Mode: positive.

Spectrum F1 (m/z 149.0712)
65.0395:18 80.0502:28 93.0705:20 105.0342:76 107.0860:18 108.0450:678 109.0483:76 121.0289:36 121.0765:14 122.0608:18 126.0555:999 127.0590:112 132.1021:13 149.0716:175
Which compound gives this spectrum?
Fragments: 108.0450 C6H6NO+, 105.0342 C7H5O+. Ion formula probably C8H9N2O+. Much of the strong signal is not assigned to this ion. tR 917 s.

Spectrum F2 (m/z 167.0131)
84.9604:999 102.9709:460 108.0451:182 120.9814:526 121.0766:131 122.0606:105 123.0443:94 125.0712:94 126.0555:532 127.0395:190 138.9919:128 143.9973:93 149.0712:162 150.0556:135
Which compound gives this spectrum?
Reads as calcium adduct ion (CaC5H7N2O2+). tR 917 s.

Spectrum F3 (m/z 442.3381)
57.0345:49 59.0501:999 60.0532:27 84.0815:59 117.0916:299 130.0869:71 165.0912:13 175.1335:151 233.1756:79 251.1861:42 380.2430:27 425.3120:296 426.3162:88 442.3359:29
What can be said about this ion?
Neutral losses: NH3 to 425.3120. Fragment formulas: 251.1861 C12H27O5+, 233.1756 C12H25O4+, 175.1335 C9H19O3+, 117.0916 C6H13O2+, 59.0501 C3H7O+, 57.0345 C3H5O+. [M+NH4]+ of C21H44O8, probably PPG (7), CC(O)COC(C)COC(C)COC(C)COC(C)COC(C)COC(C)CO. Class: Organooxygen compounds. tR 918 s.
Chance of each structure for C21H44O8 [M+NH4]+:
  PPG (7), CC(O)COC(C)COC(C)COC(C)COC(C)COC(C)COC(C)CO: 0.84
  CC(O)COCC(C)OCC(C)OCC(C)OCC(C)OCC(C)OCC(C)O: 0.03
  not listed: 0.13

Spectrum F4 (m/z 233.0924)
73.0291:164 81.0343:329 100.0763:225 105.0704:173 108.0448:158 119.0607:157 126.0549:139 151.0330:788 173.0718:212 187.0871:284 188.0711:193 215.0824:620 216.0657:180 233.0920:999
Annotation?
Neutral losses: H2O to 215.0824, CH3NO to 188.0711, CH2O2 to 187.0871, C2H4O2 to 173.0718. Assigned ions: 215.0824 C12H11N2O2+, 187.0871 C11H11N2O+, 81.0343 C5H5O+. Ion formula probably C12H13N2O3+. tR 919 s.
Chance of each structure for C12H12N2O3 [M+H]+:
  4-(4-oxo-3,4-dihydroquinazolin-2-yl)butanoic acid, O=C(O)CCCc1nc2ccccc2c(=O)[nH]1: 0.14
  not listed: 0.86

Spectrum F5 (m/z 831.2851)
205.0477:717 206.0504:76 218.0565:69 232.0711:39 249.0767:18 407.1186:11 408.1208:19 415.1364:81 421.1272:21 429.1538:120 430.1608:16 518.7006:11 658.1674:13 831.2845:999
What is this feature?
Fragment formulas: 429.1538 C21H26NaO8+, 415.1364 C29H19O3+, 205.0477 C9H10NaO4+. C42H48NaO16+; most likely C42H48O16 as [M+Na]+. No structure assigned. tR 919 s.
Chance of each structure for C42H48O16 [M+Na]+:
  COc1cc(C(O)C(CO)Oc2c(OC)cc(C(O)C(CO)Oc3c(OC)cc(C4Oc5c(OC)cc(C=CC=O)cc5C4CO)cc3OC)cc2OC)ccc1O: 0.28
  COc1cc(C(O)C(CO)Oc2c(OC)cc(C3Oc4c(OC)cc(C=CC=O)cc4C3CO)cc2OC)ccc1OC(CO)C(O)c1cc(OC)c(O)c(OC)c1 (in silico): 0.08
  not listed: 0.64

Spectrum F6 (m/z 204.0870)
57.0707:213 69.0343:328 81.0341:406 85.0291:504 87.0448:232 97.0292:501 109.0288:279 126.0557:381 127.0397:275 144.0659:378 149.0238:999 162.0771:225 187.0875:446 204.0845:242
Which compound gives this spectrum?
Neutral losses: C2H2O to 162.0771, C2H4O2 to 144.0659. Fragments: 144.0659 C6H10NO3+, 126.0557 C6H8NO2+, 97.0292 C5H5O2+, 85.0291 C4H5O2+, 81.0341 C5H5O+, 69.0343 C4H5O+. Composition C8H14NO5+; not identified further. tR 919 s.

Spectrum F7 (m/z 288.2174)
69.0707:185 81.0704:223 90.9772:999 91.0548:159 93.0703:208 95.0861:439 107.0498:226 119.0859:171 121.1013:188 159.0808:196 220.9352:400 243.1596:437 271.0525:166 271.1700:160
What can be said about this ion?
Neutral losses: C2H7N to 243.1596. Fragment formulas: 243.1596 C13H23O4+, 95.0861 C7H11+. Ion formula probably C15H30NO4+. tR 919 s.

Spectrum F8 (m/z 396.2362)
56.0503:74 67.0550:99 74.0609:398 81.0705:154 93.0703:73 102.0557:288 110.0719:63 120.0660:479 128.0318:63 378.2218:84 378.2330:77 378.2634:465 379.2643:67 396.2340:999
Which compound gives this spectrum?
Peaks explained: 120.0660 C4H10NO3+, 74.0609 C3H8NO+. C19H35NNaO6+; most likely C19H35NO6 as [M+Na]+. No structure assigned. tR 920 s.
Chance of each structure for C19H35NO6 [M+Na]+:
  O=C(O)CCCCCCCCCCCCCCC(=O)NC(CO)C(=O)O (in silico): 0.10
  3-hydroxytetradecanoyl glutamic acid, CCCCCCCCCCCC(O)CC(=O)NC(CCC(=O)O)C(=O)O (in silico): 0.03
  not listed: 0.87

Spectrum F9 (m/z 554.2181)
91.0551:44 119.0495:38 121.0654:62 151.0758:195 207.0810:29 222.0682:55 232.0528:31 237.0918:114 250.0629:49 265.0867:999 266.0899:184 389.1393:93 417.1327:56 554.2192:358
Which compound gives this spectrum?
Fragment formulas: 265.0867 C17H13O3+, 151.0758 C9H11O2+. Ion formula probably C33H32NO7+. tR 920 s.

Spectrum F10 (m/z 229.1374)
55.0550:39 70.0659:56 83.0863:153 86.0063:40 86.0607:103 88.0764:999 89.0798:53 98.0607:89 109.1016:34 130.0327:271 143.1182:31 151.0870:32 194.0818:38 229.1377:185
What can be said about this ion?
Fragment formulas: 130.0327 C5H8NOS+, 98.0607 C5H8NO+, 88.0764 C4H10NO+, 86.0607 C4H8NO+, 83.0863 C6H11+, 70.0659 C4H8N+. [M+H]+ of C11H20N2OS, probably N-cyclohexylmorpholine-4-carbothioamide, S=C(NC1CCCCC1)N1CCOCC1. Class: Oxazinanes. tR 921 s.
Chance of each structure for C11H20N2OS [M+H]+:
  N-cyclohexylmorpholine-4-carbothioamide, S=C(NC1CCCCC1)N1CCOCC1: 0.71
  not listed: 0.29

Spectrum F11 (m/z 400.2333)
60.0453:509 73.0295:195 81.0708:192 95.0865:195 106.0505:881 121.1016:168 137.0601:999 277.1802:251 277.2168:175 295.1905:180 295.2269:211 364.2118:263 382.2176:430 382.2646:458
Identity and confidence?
Fragments with one fitting formula: 121.1016 C9H13+, 106.0505 C3H8NO3+, 95.0865 C7H11+, 81.0708 C6H9+. Formula: undetermined. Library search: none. tR 921 s.

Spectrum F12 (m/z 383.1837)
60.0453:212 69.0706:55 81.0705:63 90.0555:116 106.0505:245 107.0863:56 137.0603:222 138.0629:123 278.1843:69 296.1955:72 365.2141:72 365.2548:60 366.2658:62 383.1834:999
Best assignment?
Fragments with one fitting formula: 107.0863 C8H11+, 106.0505 C3H8NO3+, 90.0555 C3H8NO2+, 81.0705 C6H9+, 69.0706 C5H9+. Formula: undetermined. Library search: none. tR 921 s.

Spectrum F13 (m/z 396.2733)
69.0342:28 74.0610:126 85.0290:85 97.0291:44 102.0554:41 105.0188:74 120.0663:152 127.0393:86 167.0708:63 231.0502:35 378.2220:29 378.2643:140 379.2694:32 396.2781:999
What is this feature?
Neutral losses: H2O to 378.2643. Fragment formulas: 167.0708 C9H11O3+, 127.0393 C6H7O3+, 120.0663 C4H10NO3+, 105.0188 C3H5O4+, 85.0290 C4H5O2+, 74.0610 C3H8NO+. Ion formula probably C22H38NO5+. tR 921 s.

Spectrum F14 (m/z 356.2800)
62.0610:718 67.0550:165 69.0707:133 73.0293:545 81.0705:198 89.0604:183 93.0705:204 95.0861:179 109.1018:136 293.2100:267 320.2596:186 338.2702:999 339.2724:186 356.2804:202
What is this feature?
Neutral losses: H2O to 338.2702, 2 H2O to 320.2596. C20H38NO4+; most likely C20H37NO4 as [M+H]+. No structure assigned. tR 922 s.

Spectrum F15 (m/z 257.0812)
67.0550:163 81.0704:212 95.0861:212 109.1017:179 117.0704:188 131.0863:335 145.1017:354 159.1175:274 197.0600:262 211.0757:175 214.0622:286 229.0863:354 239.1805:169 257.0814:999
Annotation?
Neutral losses: CO to 229.0863, CH2O2 to 211.0757, C2H4O2 to 197.0600. Fragments: 229.0863 C14H13O3+, 197.0600 C13H9O2+. Composition C15H13O4+; not identified further. tR 922 s.

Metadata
Organism or sample type: Cyrtopodium glutiniferum
MS platform: Q Exactive Plus
Study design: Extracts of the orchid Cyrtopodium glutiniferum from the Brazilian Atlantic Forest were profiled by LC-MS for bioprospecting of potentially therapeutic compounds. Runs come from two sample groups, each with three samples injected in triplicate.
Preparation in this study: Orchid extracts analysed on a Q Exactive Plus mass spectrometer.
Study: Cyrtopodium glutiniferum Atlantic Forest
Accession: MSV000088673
